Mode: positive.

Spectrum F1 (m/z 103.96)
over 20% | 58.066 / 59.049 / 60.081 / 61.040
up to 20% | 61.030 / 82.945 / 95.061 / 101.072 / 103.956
No annotation. RT 4.4 min.

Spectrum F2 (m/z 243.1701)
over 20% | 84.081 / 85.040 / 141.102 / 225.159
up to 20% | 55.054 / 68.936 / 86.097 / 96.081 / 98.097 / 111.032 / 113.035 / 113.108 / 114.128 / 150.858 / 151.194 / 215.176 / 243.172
Fragments with one fitting formula: 141.102 C7H13N2O+, 114.128 C7H16N+, 113.108 C6H13N2+, 113.035 C4H5N2O2+, 98.097 C6H12N+, 96.081 C6H10N+, 86.097 C5H12N+, 85.040 C3H5N2O+, 84.081 C5H10N+, 55.054 C4H7+. Often a marker: 84.081 (lysine or pipecolate immonium); isomers are possible. RT 4.4 min.

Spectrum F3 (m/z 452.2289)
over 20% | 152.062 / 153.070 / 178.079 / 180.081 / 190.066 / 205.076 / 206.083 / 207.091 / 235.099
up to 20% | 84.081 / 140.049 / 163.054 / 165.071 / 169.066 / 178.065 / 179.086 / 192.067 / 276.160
Fragments with one fitting formula: 84.081 C5H10N+. RT 4.4 min.

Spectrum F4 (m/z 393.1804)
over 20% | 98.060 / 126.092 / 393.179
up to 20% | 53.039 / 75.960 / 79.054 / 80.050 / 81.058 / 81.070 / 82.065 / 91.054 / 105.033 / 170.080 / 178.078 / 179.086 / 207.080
Fragments with one fitting formula: 126.092 C7H12NO+, 98.060 C5H8NO+, 91.054 C7H7+, 82.065 C5H8N+, 81.070 C6H9+, 80.050 C5H6N+, 79.054 C6H7+, 53.039 C4H5+. RT 4.5 min.

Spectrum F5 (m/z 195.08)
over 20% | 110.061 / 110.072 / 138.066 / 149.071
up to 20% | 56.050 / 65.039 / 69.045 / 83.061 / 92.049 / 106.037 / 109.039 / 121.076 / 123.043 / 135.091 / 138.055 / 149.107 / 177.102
Fragments with one fitting formula: 65.039 C5H5+, 56.050 C3H6N+. RT 4.6 min.

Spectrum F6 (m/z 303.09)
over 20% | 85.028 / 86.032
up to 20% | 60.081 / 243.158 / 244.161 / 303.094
Fragments with one fitting formula: 85.028 C4H5O2+, 60.081 C3H10N+. Often a marker: 85.028 (the acylcarnitine marker); isomers are possible. RT 4.6 min.

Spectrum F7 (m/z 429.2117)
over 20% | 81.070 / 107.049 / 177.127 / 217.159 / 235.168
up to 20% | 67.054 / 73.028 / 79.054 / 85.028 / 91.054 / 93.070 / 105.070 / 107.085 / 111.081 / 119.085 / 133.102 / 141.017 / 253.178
Fragments with one fitting formula: 133.102 C10H13+, 119.085 C9H11+, 111.081 C7H11O+, 107.085 C8H11+, 107.049 C7H7O+, 105.070 C8H9+, 93.070 C7H9+, 91.054 C7H7+, 85.028 C4H5O2+, 81.070 C6H9+, 79.054 C6H7+, 73.028 C3H5O2+, 67.054 C5H7+. RT 4.6 min.

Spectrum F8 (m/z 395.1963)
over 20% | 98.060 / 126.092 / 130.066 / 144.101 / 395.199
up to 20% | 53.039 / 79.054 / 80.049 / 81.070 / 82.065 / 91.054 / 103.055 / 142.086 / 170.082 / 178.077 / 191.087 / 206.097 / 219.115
Fragments with one fitting formula: 142.086 C7H12NO2+, 126.092 C7H12NO+, 103.055 C8H7+, 98.060 C5H8NO+, 91.054 C7H7+, 82.065 C5H8N+, 81.070 C6H9+, 80.049 C5H6N+, 79.054 C6H7+, 53.039 C4H5+. Often a marker: 91.054 (benzyl or tropylium); isomers are possible. RT 4.6 min.

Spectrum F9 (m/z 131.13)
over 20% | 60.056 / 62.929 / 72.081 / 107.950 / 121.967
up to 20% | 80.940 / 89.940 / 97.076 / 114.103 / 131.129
Fragments with one fitting formula: 114.103 C5H12N3+, 72.081 C4H10N+. RT 5.0 min.

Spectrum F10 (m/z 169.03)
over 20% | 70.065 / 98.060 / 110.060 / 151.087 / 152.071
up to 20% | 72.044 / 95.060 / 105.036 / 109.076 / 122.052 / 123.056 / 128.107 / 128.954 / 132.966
Fragments with one fitting formula: 95.060 C5H7N2+. RT 5.4 min.

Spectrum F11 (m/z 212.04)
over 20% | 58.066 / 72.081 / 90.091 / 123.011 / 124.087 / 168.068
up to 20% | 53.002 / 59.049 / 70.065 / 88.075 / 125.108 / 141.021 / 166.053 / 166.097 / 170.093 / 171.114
Fragments with one fitting formula: 58.066 C3H8N+. RT 5.5 min.

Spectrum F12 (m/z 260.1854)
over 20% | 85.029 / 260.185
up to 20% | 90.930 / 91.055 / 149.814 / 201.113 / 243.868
Fragments with one fitting formula: 85.029 C4H5O2+. RT 5.6 min.

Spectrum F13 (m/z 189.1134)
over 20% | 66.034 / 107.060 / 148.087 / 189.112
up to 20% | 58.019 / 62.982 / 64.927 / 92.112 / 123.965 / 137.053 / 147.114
Fragments with one fitting formula: 148.087 C8H10N3+, 107.060 C6H7N2+, 66.034 C4H4N+. RT 5.9 min.

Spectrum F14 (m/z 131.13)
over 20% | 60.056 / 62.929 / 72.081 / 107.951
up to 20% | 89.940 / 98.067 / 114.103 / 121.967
Fragments with one fitting formula: 114.103 C5H12N3+, 72.081 C4H10N+. RT 6.1 min.

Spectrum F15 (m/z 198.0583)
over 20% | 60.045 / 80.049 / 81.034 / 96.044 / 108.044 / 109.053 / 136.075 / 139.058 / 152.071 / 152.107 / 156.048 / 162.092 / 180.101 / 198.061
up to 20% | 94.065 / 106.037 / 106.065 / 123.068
Fragments with one fitting formula: 152.071 C8H10NO2+, 136.075 C8H10NO+, 108.044 C6H6NO+, 106.065 C7H8N+, 96.044 C5H6NO+, 94.065 C6H8N+, 81.034 C5H5O+, 80.049 C5H6N+, 60.045 C2H6NO+. Often a marker: 136.075 (tyrosine immonium); isomers are possible. RT 7.0 min.

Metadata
Sample origin: Homo sapiens
Mass spectrometer: Q Exactive
Material: urine
Method: pHILIC, Q Exactive, positive mode MS/MS
Clinical group: resistant hypertension patients
Smoking: NonSmoker
Extract: chloroform/methanol/water (1:3:1)
Project: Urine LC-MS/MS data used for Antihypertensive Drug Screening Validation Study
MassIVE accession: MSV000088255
